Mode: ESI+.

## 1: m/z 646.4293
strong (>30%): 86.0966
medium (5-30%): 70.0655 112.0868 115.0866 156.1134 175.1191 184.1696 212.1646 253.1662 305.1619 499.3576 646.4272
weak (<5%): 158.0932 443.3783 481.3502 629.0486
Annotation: Small ions: 156.1134 C7H14N3O+, 115.0866 C5H11N2O+, 112.0868 C5H10N3+, 86.0966 C5H12N+, 70.0655 C4H8N+. Commonly read as 86.0966 (leucine or isoleucine immonium), 70.0655 (proline immonium), though other structures fit. No formula scored well. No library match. Eluted at 7.9 min.

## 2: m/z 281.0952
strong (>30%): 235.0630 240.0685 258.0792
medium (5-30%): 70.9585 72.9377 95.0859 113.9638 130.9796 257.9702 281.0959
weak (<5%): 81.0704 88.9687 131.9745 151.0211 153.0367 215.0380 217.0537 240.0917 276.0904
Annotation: Reads as iron adduct ion (FeC12H21N2O2+). (p = 0.77). Eluted at 9.0 min.

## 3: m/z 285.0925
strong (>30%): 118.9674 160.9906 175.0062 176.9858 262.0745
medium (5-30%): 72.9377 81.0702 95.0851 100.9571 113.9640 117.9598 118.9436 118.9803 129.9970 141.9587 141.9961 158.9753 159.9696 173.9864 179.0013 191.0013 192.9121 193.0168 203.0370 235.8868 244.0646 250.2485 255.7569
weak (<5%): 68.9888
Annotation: Small ions: 95.0851 C7H11+, 81.0702 C6H9+. No formula scored well. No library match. Eluted at 9.0 min.

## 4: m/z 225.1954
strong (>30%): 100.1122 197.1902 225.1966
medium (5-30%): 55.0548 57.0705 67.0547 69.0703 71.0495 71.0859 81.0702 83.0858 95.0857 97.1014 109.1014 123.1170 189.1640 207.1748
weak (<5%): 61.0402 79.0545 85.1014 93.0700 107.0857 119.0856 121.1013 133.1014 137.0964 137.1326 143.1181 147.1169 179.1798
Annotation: Ion C13H25N2O+, likely [M+H]+ of C13H24N2O; structure open. (p = 0.97). Eluted at 9.1 min.
Peak formulas, by exact mass: 225.1966 C13H25N2O+ (precursor) | 147.1169 C11H15+ (C2H10N2O lost) | 143.1181 C7H15N2O+ (C6H10 lost) | 137.1326 C10H17+ (C3H8N2O lost) | 137.0964 C9H13O+ (C4H12N2 lost) | 133.1014 C10H13+ (C3H12N2O lost) | 123.1170 C9H15+ | 121.1013 C9H13+ | 119.0856 C9H11+ | 109.1014 C8H13+ | 107.0857 C8H11+ | 100.1122 C6H14N+ | 97.1014 C7H13+ | 95.0857 C7H11+ | 93.0700 C7H9+ | 85.1014 C6H13+ | 83.0858 C6H11+ | 81.0702 C6H9+ | 71.0859 C5H11+ | 71.0495 C4H7O+ | 69.0703 C5H9+ | 67.0547 C5H7+ | 57.0705 C4H9+ | 55.0548 C4H7+

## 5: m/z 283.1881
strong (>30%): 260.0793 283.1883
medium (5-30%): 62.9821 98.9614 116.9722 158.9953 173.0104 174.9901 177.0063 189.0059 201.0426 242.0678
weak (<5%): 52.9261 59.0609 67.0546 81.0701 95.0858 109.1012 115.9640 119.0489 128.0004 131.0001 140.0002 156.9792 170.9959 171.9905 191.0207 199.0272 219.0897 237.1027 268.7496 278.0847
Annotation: Ion formula C14H28NaO4+; adduct and structure open. Another ion of the same compound would help confirm this. Eluted at 9.1 min.

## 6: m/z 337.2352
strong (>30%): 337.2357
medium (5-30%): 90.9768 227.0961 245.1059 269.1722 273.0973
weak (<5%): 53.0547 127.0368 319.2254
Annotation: Ion formula C18H34NaO4+; adduct and structure open. Another ion of the same compound would help confirm this. Eluted at 10.1 min.

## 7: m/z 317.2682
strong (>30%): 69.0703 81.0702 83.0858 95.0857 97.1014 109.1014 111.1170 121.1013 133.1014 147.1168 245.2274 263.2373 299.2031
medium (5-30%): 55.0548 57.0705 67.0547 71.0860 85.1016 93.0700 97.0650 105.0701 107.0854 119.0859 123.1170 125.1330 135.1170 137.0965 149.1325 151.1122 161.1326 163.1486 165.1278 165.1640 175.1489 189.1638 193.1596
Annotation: [M+H]+ of C18H36O4; probably 9,10-Dihydroxystearic acid, CCCCCCCCC(O)C(O)CCCCCCCC(=O)O or a near isomer. Class: Fatty Acyls. (p = 0.83). Eluted at 10.2 min.
Peak formulas, by exact mass: 263.2373 C18H31O+ (3 H2O lost) | 245.2274 C18H29+ (H8O4 lost) | 165.1640 C12H21+ | 165.1278 C11H17O+ | 163.1486 C12H19+ | 161.1326 C12H17+ | 151.1122 C10H15O+ | 149.1325 C11H17+ | 147.1168 C11H15+ | 137.0965 C9H13O+ | 135.1170 C10H15+ | 133.1014 C10H13+ | 125.1330 C9H17+ | 123.1170 C9H15+ | 121.1013 C9H13+ | 119.0859 C9H11+ | 111.1170 C8H15+ | 109.1014 C8H13+ | 107.0854 C8H11+ | 105.0701 C8H9+ | 97.1014 C7H13+ | 97.0650 C6H9O+ | 95.0857 C7H11+ | 93.0700 C7H9+ | 85.1016 C6H13+ | 83.0858 C6H11+ | 81.0702 C6H9+ | 71.0860 C5H11+ | 69.0703 C5H9+ | 67.0547 C5H7+ | 57.0705 C4H9+ | 55.0548 C4H7+

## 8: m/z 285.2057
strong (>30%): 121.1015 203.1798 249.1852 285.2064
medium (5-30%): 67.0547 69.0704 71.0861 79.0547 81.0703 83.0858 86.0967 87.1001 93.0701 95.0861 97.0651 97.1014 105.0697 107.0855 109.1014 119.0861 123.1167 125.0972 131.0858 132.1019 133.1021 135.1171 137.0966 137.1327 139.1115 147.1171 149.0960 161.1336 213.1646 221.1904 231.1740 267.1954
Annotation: Neutral losses: H2O to 267.1954, 2 H2O to 249.1852, CH2O2 + H2O to 221.1904. Small ions: 137.1327 C10H17+, 137.0966 C9H13O+, 135.1171 C10H15+, 123.1167 C9H15+, 121.1015 C9H13+, 109.1014 C8H13+, 107.0855 C8H11+, 97.1014 C7H13+, 97.0651 C6H9O+, 95.0861 C7H11+, 93.0701 C7H9+, 86.0967 C5H12N+, 83.0858 C6H11+, 81.0703 C6H9+, 79.0547 C6H7+, 71.0861 C5H11+, 69.0704 C5H9+, 67.0547 C5H7+. Commonly read as 86.0967 (leucine or isoleucine immonium), though other structures fit. No formula scored well. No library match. Eluted at 10.5 min.

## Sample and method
Acquired on: Q Exactive
Run details: method: reverse phase C18, positive ESI, Q Exactive; extract: methanol-water 1:1; material: Cheese
Project: Burger ingredients common human diet
